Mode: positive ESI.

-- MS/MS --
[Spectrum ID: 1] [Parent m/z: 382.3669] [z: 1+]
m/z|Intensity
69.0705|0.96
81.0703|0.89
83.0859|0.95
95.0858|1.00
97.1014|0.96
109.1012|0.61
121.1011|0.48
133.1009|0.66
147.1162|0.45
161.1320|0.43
Fragments with one fitting formula: 161.1320 C12H17+, 147.1162 C11H15+, 133.1009 C10H13+, 109.1012 C8H13+, 97.1014 C7H13+, 95.0858 C7H11+. Observed at 4064 s.

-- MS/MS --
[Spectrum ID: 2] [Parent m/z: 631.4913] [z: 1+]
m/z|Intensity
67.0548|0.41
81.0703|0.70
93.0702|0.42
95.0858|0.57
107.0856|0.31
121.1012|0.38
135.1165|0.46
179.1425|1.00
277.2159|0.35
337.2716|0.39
Fragments with one fitting formula: 135.1165 C10H15+, 107.0856 C8H11+, 95.0858 C7H11+, 93.0702 C7H9+. Observed at 4085 s.

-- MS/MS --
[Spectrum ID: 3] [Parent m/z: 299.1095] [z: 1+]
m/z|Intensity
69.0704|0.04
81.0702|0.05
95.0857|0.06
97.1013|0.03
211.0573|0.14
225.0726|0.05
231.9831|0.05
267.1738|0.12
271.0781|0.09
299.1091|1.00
Fragments with one fitting formula: 97.1013 C7H13+, 95.0857 C7H11+, 81.0702 C6H9+. Observed at 4099 s.

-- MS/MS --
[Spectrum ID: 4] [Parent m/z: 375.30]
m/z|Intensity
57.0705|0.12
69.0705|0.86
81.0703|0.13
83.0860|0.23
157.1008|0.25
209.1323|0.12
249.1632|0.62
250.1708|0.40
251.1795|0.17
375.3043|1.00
Fragments with one fitting formula: 157.1008 C12H13+. Observed at 4092 s.

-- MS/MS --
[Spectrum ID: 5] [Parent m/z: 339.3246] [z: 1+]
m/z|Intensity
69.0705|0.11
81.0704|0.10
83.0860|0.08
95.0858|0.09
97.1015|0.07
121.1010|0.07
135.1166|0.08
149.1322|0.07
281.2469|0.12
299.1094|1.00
Fragments with one fitting formula: 135.1166 C10H15+, 95.0858 C7H11+. Observed at 4077 s.

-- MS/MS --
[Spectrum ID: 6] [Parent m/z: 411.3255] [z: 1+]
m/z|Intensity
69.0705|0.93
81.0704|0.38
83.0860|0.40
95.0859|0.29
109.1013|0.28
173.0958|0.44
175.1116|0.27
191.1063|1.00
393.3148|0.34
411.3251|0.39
Fragments with one fitting formula: 109.1013 C8H13+. Observed at 4062 s.

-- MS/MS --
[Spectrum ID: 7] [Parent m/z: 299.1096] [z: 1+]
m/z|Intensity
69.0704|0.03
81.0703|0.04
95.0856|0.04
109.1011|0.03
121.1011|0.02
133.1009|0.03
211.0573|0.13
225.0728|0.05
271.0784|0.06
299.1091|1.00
Fragments with one fitting formula: 133.1009 C10H13+, 109.1011 C8H13+, 95.0856 C7H11+. Observed at 4058 s.

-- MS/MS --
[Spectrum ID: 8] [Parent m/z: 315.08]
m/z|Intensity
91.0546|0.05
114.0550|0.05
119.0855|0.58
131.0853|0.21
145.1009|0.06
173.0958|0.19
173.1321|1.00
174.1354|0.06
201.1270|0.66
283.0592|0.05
Fragments with one fitting formula: 145.1009 C11H13+, 131.0853 C10H11+, 119.0855 C9H11+, 114.0550 C5H8NO2+, 91.0546 C7H7+. Observed at 4095 s.

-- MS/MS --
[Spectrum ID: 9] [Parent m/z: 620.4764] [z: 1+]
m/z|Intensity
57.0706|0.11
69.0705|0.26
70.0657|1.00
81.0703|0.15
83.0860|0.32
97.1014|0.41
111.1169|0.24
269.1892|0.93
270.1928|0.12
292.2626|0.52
Fragments with one fitting formula: 111.1169 C8H15+, 97.1014 C7H13+. Observed at 4092 s.

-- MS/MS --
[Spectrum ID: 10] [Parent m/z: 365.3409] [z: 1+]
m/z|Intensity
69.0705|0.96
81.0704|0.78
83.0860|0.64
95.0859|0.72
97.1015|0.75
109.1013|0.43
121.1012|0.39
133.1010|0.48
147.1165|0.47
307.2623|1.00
Fragments with one fitting formula: 147.1165 C11H15+, 133.1010 C10H13+, 109.1013 C8H13+, 97.1015 C7H13+. Observed at 4060 s.

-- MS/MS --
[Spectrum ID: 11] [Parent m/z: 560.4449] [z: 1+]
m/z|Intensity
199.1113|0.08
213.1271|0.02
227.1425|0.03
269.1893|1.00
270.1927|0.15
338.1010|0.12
No annotation. Observed at 4065 s.

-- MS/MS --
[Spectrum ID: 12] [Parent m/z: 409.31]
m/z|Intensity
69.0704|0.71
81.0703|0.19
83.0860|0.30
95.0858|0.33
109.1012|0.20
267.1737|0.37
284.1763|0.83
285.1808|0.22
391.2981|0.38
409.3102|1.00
Fragments with one fitting formula: 109.1012 C8H13+, 95.0858 C7H11+. Observed at 4101 s.

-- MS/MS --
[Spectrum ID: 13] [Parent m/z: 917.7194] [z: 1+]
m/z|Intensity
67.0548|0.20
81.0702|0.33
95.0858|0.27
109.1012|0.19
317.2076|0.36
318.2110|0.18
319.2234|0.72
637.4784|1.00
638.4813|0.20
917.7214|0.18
Fragments with one fitting formula: 109.1012 C8H13+, 95.0858 C7H11+, 81.0702 C6H9+. Observed at 4066 s.

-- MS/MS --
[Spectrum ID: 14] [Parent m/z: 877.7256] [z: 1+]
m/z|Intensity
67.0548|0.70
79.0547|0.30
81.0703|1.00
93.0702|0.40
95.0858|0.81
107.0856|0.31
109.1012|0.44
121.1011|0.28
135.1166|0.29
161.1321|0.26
Fragments with one fitting formula: 161.1321 C12H17+, 135.1166 C10H15+, 109.1012 C8H13+, 107.0856 C8H11+, 95.0858 C7H11+, 93.0702 C7H9+. Observed at 4056 s.

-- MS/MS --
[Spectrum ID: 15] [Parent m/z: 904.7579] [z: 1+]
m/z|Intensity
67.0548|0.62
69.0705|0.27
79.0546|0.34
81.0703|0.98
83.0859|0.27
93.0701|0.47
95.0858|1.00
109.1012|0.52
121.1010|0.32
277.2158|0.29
Fragments with one fitting formula: 109.1012 C8H13+, 95.0858 C7H11+, 93.0701 C7H9+. Observed at 4102 s.

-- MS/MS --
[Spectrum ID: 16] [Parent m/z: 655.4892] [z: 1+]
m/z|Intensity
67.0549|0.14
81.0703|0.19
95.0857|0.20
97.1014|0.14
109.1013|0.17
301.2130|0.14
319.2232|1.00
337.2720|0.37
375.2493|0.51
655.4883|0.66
Fragments with one fitting formula: 109.1013 C8H13+, 97.1014 C7H13+, 95.0857 C7H11+. Observed at 4084 s.

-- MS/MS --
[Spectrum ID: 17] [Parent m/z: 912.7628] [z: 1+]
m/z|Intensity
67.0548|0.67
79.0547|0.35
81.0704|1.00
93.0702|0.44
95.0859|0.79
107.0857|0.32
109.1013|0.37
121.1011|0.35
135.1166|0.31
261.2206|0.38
Fragments with one fitting formula: 135.1166 C10H15+, 109.1013 C8H13+, 107.0857 C8H11+, 95.0859 C7H11+, 93.0702 C7H9+. Observed at 4095 s.

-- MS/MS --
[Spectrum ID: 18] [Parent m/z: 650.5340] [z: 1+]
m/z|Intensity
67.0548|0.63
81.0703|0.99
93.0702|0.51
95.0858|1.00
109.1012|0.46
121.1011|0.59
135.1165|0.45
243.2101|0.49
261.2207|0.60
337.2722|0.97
Fragments with one fitting formula: 135.1165 C10H15+, 109.1012 C8H13+, 95.0858 C7H11+, 93.0702 C7H9+. Observed at 4063 s.

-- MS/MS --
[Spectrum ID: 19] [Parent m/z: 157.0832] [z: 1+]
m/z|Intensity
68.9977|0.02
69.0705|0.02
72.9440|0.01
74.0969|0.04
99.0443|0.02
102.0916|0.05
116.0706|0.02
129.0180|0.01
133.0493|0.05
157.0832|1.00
Fragments with one fitting formula: 116.0706 C5H10NO2+, 99.0443 C5H7O2+. Observed at 4071 s.

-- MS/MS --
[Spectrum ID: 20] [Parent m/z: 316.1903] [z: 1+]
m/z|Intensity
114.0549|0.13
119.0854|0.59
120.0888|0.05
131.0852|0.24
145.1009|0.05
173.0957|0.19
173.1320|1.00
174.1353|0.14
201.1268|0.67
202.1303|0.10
Fragments with one fitting formula: 173.1320 C13H17+, 145.1009 C11H13+, 131.0852 C10H11+, 119.0854 C9H11+, 114.0549 C5H8NO2+. Observed at 4061 s.

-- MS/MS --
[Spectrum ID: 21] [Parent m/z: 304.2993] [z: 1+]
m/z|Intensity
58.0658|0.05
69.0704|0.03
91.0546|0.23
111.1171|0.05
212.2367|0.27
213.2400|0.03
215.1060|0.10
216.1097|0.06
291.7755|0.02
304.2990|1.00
Fragments with one fitting formula: 111.1171 C8H15+, 91.0546 C7H7+. Possible markers: 91.0546 (benzyl or tropylium). Observed at 4101 s.

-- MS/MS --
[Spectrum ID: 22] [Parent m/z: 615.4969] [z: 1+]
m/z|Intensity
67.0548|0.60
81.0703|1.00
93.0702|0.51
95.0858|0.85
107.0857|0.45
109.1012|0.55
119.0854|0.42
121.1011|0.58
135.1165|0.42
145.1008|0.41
Fragments with one fitting formula: 145.1008 C11H13+, 135.1165 C10H15+, 119.0854 C9H11+, 109.1012 C8H13+, 107.0857 C8H11+, 95.0858 C7H11+, 93.0702 C7H9+. Observed at 4056 s.

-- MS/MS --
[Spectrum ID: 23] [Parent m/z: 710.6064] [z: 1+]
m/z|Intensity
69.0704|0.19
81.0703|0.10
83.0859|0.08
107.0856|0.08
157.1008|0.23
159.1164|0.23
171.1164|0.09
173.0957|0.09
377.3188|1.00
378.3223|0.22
Fragments with one fitting formula: 171.1164 C13H15+, 159.1164 C12H15+, 157.1008 C12H13+, 107.0856 C8H11+. Observed at 4067 s.

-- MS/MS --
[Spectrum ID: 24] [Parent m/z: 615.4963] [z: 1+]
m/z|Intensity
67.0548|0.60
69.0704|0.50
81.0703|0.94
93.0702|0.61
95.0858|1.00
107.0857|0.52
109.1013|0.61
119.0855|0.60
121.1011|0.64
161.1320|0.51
Fragments with one fitting formula: 161.1320 C12H17+, 119.0855 C9H11+, 109.1013 C8H13+, 107.0857 C8H11+, 95.0858 C7H11+, 93.0702 C7H9+. Observed at 4097 s.

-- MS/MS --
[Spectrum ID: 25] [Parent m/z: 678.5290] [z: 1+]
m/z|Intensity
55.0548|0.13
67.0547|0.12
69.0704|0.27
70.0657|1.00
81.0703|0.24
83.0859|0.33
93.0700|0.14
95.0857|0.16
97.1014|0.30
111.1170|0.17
Fragments with one fitting formula: 111.1170 C8H15+, 97.1014 C7H13+, 95.0857 C7H11+, 93.0700 C7H9+. Observed at 4093 s.

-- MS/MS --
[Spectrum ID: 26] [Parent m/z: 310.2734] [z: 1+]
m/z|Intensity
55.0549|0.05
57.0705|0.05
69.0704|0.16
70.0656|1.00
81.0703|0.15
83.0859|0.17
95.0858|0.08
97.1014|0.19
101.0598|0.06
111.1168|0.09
Fragments with one fitting formula: 111.1168 C8H15+, 101.0598 C5H9O2+, 97.1014 C7H13+, 95.0858 C7H11+. Observed at 4070 s.

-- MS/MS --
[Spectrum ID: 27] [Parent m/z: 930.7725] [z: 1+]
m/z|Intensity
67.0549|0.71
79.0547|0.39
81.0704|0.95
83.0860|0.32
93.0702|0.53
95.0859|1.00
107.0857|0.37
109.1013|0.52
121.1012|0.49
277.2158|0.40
Fragments with one fitting formula: 109.1013 C8H13+, 107.0857 C8H11+, 95.0859 C7H11+. Observed at 4067 s.

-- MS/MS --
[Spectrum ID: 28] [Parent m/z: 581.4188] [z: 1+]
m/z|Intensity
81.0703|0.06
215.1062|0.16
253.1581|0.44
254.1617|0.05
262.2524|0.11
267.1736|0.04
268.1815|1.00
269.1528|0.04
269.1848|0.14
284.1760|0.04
Unknown. Observed at 4070 s.

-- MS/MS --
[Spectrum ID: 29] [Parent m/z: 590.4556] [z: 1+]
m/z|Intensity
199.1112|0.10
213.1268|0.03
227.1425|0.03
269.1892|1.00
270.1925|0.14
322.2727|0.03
Not annotated. Observed at 4066 s.

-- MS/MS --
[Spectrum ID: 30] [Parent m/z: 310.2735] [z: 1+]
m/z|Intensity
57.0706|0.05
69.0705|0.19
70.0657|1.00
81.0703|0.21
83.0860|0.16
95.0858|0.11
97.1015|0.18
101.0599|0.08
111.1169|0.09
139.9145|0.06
Fragments with one fitting formula: 111.1169 C8H15+, 101.0599 C5H9O2+, 97.1015 C7H13+, 95.0858 C7H11+. Observed at 4102 s.

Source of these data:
Source: Aspergillus wentii
Mass spectrometer: Q Exactive
Data set: FAC-MS A terreus
